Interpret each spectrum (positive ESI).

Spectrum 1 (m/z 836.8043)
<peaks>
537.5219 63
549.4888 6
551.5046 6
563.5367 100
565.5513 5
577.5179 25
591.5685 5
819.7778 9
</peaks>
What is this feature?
Best ion formula, uncertain: C53H106NO5+. A better scan would help confirm this. tR 11.0 min.

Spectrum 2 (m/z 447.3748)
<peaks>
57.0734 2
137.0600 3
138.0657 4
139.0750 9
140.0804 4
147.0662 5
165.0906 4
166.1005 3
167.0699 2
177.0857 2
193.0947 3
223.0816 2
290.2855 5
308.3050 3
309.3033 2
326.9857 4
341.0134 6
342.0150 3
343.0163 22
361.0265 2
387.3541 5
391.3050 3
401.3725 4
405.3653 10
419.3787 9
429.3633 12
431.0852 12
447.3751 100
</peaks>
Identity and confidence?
Precursor loses C2H2O to 405.3653, CH2O2 to 401.3725, C2H4O2 to 387.3541. Small ions: 138.0657 C6H8N3O+. tR 11.0 min.

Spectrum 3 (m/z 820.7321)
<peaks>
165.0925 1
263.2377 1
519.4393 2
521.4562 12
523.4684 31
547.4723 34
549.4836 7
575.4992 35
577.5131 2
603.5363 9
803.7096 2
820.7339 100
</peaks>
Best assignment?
Best ion formula, uncertain: C51H98NO6+. A better scan would help confirm this. tR 11.0 min.

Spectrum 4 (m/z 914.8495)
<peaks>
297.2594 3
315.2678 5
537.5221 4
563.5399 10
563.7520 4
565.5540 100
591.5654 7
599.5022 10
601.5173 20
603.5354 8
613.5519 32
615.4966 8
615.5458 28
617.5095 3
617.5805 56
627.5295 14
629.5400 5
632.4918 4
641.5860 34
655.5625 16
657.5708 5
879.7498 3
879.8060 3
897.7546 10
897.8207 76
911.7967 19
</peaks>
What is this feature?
Best ion formula, uncertain: C59H112NO5+. Another ion of the same compound would help confirm this. tR 11.0 min.

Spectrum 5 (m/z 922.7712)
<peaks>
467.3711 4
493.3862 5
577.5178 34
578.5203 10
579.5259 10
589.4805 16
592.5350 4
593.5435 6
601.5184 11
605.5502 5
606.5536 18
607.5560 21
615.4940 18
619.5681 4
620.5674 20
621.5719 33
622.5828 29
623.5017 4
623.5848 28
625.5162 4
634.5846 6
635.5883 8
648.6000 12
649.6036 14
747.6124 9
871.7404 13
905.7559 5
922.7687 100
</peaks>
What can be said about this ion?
Best ion formula, uncertain: C59H102NO6+. The selected precursor is its M+2 isotope peak. (p = 0.52). tR 11.0 min.

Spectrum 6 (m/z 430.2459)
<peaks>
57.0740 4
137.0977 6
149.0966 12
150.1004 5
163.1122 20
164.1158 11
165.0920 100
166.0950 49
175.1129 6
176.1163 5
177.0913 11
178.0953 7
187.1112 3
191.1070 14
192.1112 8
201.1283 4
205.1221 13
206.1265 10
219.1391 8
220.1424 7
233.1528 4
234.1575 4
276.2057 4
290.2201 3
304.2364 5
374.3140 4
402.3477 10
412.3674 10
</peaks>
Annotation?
Small ions: 165.0920 C10H13O2+, 149.0966 C10H13O+. tR 11.1 min.

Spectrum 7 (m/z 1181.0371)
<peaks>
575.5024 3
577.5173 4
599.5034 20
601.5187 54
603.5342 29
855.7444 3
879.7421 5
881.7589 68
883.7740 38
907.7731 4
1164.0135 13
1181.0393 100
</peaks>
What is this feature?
Best ion formula, uncertain: C75H138NO8+. Class: Glycerolipids. (p = 0.65). tR 11.1 min.
Peak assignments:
  1181.0393: C75H138NO8+ (precursor)
  1164.0135: C75H135O8+
  907.7731: C59H103O6+
  883.7740: C57H103O6+
  881.7589: C57H101O6+
  879.7421: C57H99O6+

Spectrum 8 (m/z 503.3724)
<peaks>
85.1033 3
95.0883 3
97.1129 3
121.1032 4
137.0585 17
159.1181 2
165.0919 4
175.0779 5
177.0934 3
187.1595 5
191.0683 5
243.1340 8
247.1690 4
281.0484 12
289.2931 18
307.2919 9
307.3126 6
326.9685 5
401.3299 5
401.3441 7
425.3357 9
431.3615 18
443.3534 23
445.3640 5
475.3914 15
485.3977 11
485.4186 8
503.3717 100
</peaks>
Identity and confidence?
Best ion formula, uncertain: C31H51O5+. tR 11.2 min.

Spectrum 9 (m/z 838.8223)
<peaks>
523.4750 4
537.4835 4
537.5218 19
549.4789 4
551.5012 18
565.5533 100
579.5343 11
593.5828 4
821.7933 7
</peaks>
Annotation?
Best ion formula, uncertain: C53H108NO5+. A better scan would help confirm this. (p = 0.82). tR 11.2 min.
Peak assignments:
  821.7933: C53H105O5+
  565.5533: C37H73O3+
  537.5218: C35H69O3+

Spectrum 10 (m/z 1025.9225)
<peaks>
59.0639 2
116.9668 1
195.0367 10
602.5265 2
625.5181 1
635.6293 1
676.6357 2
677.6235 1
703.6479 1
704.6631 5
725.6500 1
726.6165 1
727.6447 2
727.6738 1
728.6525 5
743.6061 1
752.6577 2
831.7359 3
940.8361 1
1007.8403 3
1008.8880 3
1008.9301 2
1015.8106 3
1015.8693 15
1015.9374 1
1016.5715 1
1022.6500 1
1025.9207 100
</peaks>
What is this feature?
Best ion formula, uncertain: C65H121N2O6+. Another ion of the same compound would help confirm this. tR 11.2 min.

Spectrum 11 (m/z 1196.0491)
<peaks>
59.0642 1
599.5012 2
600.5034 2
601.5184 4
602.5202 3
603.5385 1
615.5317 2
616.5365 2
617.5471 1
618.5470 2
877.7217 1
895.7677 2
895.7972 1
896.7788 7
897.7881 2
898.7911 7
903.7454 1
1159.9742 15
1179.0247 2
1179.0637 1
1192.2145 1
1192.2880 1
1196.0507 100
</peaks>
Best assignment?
Composition C75H139N2O8+; not identified further. Another ion of the same compound would help confirm this. tR 11.2 min.

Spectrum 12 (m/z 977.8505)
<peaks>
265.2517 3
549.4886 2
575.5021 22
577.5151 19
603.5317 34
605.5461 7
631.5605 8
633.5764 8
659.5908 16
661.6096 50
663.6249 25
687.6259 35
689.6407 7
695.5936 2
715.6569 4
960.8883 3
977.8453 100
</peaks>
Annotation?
Best ion formula, uncertain: C62H114NaO6+. tR 11.3 min.
Peak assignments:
  977.8453: C62H114NaO6+ (precursor)
  663.6249: C41H84NaO4+
  633.5764: C39H78NaO4+
  631.5605: C39H76NaO4+
  605.5461: C37H74NaO4+
  577.5151: C35H70NaO4+

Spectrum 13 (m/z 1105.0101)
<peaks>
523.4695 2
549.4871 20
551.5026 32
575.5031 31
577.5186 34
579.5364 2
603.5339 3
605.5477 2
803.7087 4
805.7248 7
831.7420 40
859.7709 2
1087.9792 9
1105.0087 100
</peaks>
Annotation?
CCCCCCCCC=CCCCCCCCC(=O)OC(CCCCCCCCC)CCCCCC(=O)OCC(COC(=O)CCCCCCCCCCCCCCC)OC(=O)CCCCCCCCCCCCCCC or a close isomer (C69H130O8, [M+NH4]+). tR 11.3 min.

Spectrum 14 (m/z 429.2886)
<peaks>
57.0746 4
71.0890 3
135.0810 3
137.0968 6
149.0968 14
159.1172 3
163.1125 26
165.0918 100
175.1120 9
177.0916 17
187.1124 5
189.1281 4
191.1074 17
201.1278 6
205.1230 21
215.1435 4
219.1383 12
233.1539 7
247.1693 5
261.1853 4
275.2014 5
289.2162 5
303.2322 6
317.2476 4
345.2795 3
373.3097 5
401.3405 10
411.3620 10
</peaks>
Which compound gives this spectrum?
Small ions: 163.1125 C11H15O+, 149.0968 C10H13O+, 137.0968 C9H13O+. tR 11.4 min.

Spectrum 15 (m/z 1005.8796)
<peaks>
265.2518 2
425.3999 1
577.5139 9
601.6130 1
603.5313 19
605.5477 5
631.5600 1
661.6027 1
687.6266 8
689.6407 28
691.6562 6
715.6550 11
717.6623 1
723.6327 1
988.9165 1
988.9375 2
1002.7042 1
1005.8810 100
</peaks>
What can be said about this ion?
Best ion formula, uncertain: C64H118NaO6+. tR 11.5 min.
Peak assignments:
  1005.8810: C64H118NaO6+ (precursor)
  715.6550: C45H88NaO4+
  691.6562: C43H88NaO4+
  603.5313: C37H72NaO4+
  577.5139: C35H70NaO4+

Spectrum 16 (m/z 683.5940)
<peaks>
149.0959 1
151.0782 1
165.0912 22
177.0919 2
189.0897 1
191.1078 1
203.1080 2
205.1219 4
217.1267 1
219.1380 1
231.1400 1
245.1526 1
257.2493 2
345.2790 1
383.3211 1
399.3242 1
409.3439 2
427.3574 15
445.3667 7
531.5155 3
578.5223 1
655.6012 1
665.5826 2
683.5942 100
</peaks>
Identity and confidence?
Best ion formula, uncertain: C45H79O4+. (p = 0.73). tR 11.6 min.
Peak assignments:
  683.5942: C45H79O4+ (precursor)
  531.5155: C36H67O2+
  445.3667: C29H49O3+
  427.3574: C29H47O2+
  399.3242: C27H43O2+
  345.2790: C23H37O2+
  257.2493: C16H33O2+
  205.1219: C13H17O2+
  203.1080: C13H15O2+
  191.1078: C12H15O2+
  177.0919: C11H13O2+
  165.0912: C10H13O2+

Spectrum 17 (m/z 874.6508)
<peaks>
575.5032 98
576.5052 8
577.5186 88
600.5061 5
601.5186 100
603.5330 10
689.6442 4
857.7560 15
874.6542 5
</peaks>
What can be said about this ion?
Best ion formula, uncertain: C48H93NO10P+. (p = 0.69). tR 11.6 min.
Peak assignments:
  874.6542: C48H93NO10P+ (precursor)
  689.6442: C45H85O4+
  603.5330: C39H71O4+
  601.5186: C39H69O4+
  577.5186: C37H69O4+
  575.5032: C37H67O4+

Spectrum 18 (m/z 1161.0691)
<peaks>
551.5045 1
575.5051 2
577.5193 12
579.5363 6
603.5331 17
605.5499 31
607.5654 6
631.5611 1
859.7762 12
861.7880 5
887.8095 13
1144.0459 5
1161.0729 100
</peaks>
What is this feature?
Best ion formula, uncertain: C73H142NO8+. tR 11.8 min.

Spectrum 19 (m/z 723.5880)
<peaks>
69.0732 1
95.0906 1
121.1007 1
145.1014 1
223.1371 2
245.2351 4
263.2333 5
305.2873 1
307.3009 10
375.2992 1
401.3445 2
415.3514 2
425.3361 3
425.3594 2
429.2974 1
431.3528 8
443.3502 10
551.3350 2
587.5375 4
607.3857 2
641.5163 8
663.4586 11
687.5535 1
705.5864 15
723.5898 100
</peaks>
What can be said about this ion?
Small ions: 145.1014 C11H13+, 121.1007 C9H13+. tR 11.9 min.

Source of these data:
Organism: Rattus norvegicus
Study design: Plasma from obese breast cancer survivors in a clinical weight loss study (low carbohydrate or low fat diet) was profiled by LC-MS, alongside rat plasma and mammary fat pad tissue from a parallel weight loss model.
Sample metadata: method: QTOF positive mode; material: mammary gland fat pad
Study: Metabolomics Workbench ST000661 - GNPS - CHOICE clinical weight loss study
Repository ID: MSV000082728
